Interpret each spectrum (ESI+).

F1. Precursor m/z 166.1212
# Abundant (> 50 %)
166.1212 [C10H16NO+ precursor]
# Less abundant (15–50 %)
138.0537
# Low abundance (≤ 15 %)
79.0536,81.0693 [C6H9+ (C4H7NO lost)],84.0437 [C4H6NO+ (C6H10 lost)],93.0691 [C7H9+ (C3H7NO lost)],94.0644 [C6H8N+ (C4H8O lost)],96.0436 [C5H6NO+ (C5H10 lost)],98.0592 [C5H8NO+ (C5H8 lost)],106.0643 [C7H8N+ (C3H8O lost)],107.0482,107.0844 [C8H11+ (C2H5NO lost)],109.1000 [C8H13+ (C2H3NO lost)],110.0591 [C6H8NO+ (C4H8 lost)],111.0668,112.0745,120.0798 [C8H10N+ (C2H6O lost)],121.1000 [C9H13+ (CH3NO lost)],123.1155 [C9H15+ (HNCO lost)],124.0747 [C7H10NO+ (C3H6 lost)],124.1108 [C8H14N+ (C2H2O lost)],125.0824,131.0846,137.0822,138.0902 [C8H12NO+ (C2H4 lost)],138.1264 [C9H16N+ (CO lost)],142.9659,148.0746,148.1108 [C10H14N+ (H2O lost)],149.0945 [C10H13O+ (NH3 lost)],151.0743
Interpretation: Composition C10H16NO+; not identified further. tR 175 s.

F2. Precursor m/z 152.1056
# Abundant (> 50 %)
152.1057 [C9H14NO+ precursor]
# Less abundant (15–50 %)
81.0329 [C5H5O+ (C4H9N lost)],124.0858
# Low abundance (≤ 15 %)
79.0174 [C5H3O+ (C4H11N lost)],79.0535,82.0282 [C4H4NO+ (C5H10 lost)],82.0645 [C5H8N+ (C4H6O lost)],84.0435,85.0642 [C5H9O+ (C4H5N lost)],88.0037,88.0224,93.0692 [C7H9+ (C2H5NO lost)],95.0595,96.0436 [C5H6NO+ (C4H8 lost)],96.0797 [C6H10N+ (C3H4O lost)],97.0088,97.0276,97.0751,107.0845 [C8H11+ (CH3NO lost)],108.0796,109.1002 [C8H13+ (HNCO lost)],110.0591 [C6H8NO+ (C3H6 lost)],110.0954 [C7H12N+ (C2H2O lost)],115.9632,124.1108 [C8H14N+ (CO lost)],134.0589,134.0951 [C9H12N+ (H2O lost)],135.0789 [C9H11O+ (NH3 lost)],137.0823 [C8H11NO+•]
Interpretation: Likely formula C9H13NO ([M+H]+, ion C9H14NO+). tR 178 s.

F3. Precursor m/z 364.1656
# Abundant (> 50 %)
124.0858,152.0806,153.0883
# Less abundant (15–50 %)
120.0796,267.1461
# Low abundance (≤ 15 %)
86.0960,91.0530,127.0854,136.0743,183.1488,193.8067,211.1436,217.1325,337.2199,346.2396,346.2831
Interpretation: Formula candidates: C18H26N3O3S+ 0.76. The first would be C18H25N3O3S as [M+H]+. If C18H26N3O3S+: main product ions: 267.1461 C17H19N2O+, 217.1325 C13H17N2O+, 152.0806 C7H10N3O+, 136.0743 C8H10NO+, 124.0858 C6H10N3+, 120.0796 C8H10N+, 86.0960 C5H12N+. tR 181 s.

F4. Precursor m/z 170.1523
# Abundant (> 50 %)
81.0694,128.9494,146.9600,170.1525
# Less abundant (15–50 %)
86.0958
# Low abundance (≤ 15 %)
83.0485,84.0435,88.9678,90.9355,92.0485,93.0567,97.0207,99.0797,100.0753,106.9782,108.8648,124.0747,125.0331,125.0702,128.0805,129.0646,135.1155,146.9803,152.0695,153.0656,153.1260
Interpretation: Composition C10H20NO+; not identified further. This scan alone may not settle the call. tR 226 s.

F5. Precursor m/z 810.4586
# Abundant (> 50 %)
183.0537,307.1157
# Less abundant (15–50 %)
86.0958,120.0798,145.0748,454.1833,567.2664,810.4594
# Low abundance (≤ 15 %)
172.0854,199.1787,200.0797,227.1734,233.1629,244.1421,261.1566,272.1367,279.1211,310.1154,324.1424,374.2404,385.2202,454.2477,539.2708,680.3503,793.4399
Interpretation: Small ions: 172.0854 C10H10N3+, 145.0748 C9H9N2+, 120.0798 C8H10N+, 86.0958 C5H12N+. Often a marker: 120.0798 (phenylalanine immonium), 86.0958 (leucine or isoleucine immonium); isomers are possible. tR 286 s.

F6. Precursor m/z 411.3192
# Abundant (> 50 %)
215.1050 [C14H15O2+],393.2027
# Less abundant (15–50 %)
165.0897 [C10H13O2+],187.1102 [C13H15O+],200.1178 [C14H16O+•],201.1251 [C14H17O+]
# Low abundance (≤ 15 %)
85.9594,91.0535 [C7H7+],92.0571,93.0695,159.0787,159.1155 [C12H15+],171.1160,173.1310,185.0948,186.1023,199.1096 [C14H15O+],212.0828,265.2468,319.2444,320.2518,351.1566,365.2077,404.3167,405.3521
Interpretation: Ion formula probably C23H43N2O4+. This scan alone may not settle the call. tR 299 s.

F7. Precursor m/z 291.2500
# Abundant (> 50 %)
89.0590,249.1826
# Less abundant (15–50 %)
85.1006 [C6H13+],95.0847 [C7H11+],133.0845,151.0950 [C6H15O4+],194.1237,250.1860
# Low abundance (≤ 15 %)
81.0693 [C6H9+],81.8891,83.0850 [C6H11+],93.0690,97.1002,107.0692 [C4H11O3+],107.0848,109.1004 [C8H13+],113.0593,123.0792,123.1159,135.1160,137.1312,145.0999,147.1155,161.0947,175.0569,176.1430,177.0714,177.0898,189.0715,193.1208,199.1460,203.0865,217.1015,224.9428,255.2093,273.2181
Interpretation: [M+H]+ of C16H34O4; a weak lead is 2-[2-(2-decoxyethoxy)ethoxy]ethanol, CCCCCCCCCCOCCOCCOCCO or something close to it. tR 307 s.
Candidates for C16H34O4 [M+H]+, with the chance of each: 2-[2-(2-decoxyethoxy)ethoxy]ethanol, CCCCCCCCCCOCCOCCOCCO, p=0.60; other, p=0.40

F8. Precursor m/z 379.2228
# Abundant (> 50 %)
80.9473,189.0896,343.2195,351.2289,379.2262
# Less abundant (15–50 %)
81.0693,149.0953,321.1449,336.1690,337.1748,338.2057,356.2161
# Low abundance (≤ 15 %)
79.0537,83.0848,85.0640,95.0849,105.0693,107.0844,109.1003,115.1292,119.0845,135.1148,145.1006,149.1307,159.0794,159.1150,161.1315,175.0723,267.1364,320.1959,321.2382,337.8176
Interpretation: Neutral losses: CO to 351.2289. Small ions: 161.1315 C12H17+, 159.1150 C12H15+, 149.1307 C11H17+, 149.0953 C10H13O+, 145.1006 C11H13+, 119.0845 C9H11+, 109.1003 C8H13+, 107.0844 C8H11+, 105.0693 C8H9+, 95.0849 C7H11+, 85.0640 C5H9O+, 83.0848 C6H11+, 81.0693 C6H9+, 79.0537 C6H7+. tR 318 s.

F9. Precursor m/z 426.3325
# Abundant (> 50 %)
426.3334 [C28H44NO2+ precursor]
# Less abundant (15–50 %)
91.0535 [C7H7+],334.2713 [C21H36NO2+ (C7H8 lost)]
# Low abundance (≤ 15 %)
81.0694 [C6H9+],88.0749,95.0847 [C7H11+],97.1002,116.1059 [C6H14NO+],133.1004,245.2244 [C18H29+],263.2346 [C18H31O+],300.1947,385.1761,391.2685,409.2826
Interpretation: Likely formula C28H44NO2 ([M]+, ion C28H44NO2+). Likely class: Benzene and substituted derivatives. tR 320 s.
Candidates for C28H44NO2 [M]+, with the chance of each: UNII-NJX1653L36, Cc1cc(C(C)(C)CC(C)(C)C)ccc1OCCOCC[N+](C)(C)Cc1ccccc1, p=0.15; Methylbenzethonium, Cc1cc(OCCOCC[N+](C)(C)Cc2ccccc2)ccc1C(C)(C)CC(C)(C)C, p=0.04; other, p=0.81

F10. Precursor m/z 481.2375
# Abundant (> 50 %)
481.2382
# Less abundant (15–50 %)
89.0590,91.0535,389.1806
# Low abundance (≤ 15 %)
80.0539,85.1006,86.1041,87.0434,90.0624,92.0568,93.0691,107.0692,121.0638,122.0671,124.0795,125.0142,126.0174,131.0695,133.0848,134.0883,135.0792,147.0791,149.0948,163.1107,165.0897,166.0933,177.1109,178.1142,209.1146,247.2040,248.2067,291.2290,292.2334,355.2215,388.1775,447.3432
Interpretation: Small ions: 133.0848 C6H13O3+, 131.0695 C6H11O3+, 121.0638 C8H9O+, 93.0691 C7H9+, 91.0535 C7H7+, 89.0590 C4H9O2+, 87.0434 C4H7O2+, 85.1006 C6H13+. Often a marker: 133.0848 (polyethylene glycol unit), 91.0535 (benzyl or tropylium), 89.0590 (polyethylene glycol unit); isomers are possible. tR 327 s.

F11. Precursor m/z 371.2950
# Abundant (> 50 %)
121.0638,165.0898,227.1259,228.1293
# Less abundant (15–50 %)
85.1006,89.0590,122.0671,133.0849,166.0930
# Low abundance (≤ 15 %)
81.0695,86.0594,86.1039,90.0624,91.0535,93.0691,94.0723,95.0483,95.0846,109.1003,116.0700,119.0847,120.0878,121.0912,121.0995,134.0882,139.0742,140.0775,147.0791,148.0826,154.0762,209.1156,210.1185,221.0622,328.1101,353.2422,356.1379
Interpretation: Likely formula C21H36O4 ([M+NH4]+, ion C21H40NO4+). The selected precursor is its M+1 isotope peak. tR 338 s.

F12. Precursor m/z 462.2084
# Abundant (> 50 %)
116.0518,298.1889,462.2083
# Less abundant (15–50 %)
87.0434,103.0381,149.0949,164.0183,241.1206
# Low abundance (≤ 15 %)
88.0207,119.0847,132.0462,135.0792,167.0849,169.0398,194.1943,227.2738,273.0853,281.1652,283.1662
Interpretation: Small ions: 167.0849 C13H11+, 149.0949 C10H13O+, 135.0792 C9H11O+, 119.0847 C9H11+, 103.0381 C4H7O3+, 87.0434 C4H7O2+. tR 345 s.

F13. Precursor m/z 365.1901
# Abundant (> 50 %)
365.1910 [C18H30NaO6+ precursor]
# Less abundant (15–50 %)
81.0693 [C6H9+],95.0848 [C7H11+],109.0999 [C8H13+],121.1002 [C9H13+],123.1158 [C9H15+],135.1155 [C10H15+],193.1206 [C12H17O2+],240.2298,347.2552
# Low abundance (≤ 15 %)
80.9472,83.0849 [C6H11+],85.0643 [C5H9O+],97.1005 [C7H13+],105.0691 [C8H9+],107.0847 [C8H11+],111.0800 [C7H11O+],137.1313 [C10H17+],148.9356,179.1423 [C12H19O+],205.1572 [C14H21O+],329.2825,347.2924,347.3293
Interpretation: Likely formula C18H30O6 ([M+Na]+, ion C18H30NaO6+). Another ion of the same compound would help confirm this. tR 371 s.

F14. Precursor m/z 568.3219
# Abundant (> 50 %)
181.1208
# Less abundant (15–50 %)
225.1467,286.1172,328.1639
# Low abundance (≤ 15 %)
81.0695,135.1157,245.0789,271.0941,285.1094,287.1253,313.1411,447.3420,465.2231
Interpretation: Formula candidates: C33H46NO7+ 0.84. If C33H46NO7+: fragment formulas: 285.1094 C17H17O4+, 225.1467 C13H21O3+, 181.1208 C11H17O2+. tR 393 s.

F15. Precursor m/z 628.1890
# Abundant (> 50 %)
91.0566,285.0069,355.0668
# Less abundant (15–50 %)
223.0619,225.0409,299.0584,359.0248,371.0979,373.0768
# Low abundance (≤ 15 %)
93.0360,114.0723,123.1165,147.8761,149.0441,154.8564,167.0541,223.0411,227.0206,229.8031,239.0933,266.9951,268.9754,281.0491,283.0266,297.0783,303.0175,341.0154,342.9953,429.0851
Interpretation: Reads as siloxane background ion. tR 428 s.

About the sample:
Organism: Homo sapiens
MS platform: Q Exactive
Material: tooth powder
Clinical group: no disease reported
Extract: methanol-water (1:1)
Method: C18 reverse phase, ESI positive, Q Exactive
Study: phase2 1000 teeth
Tags: Teeth, Stains
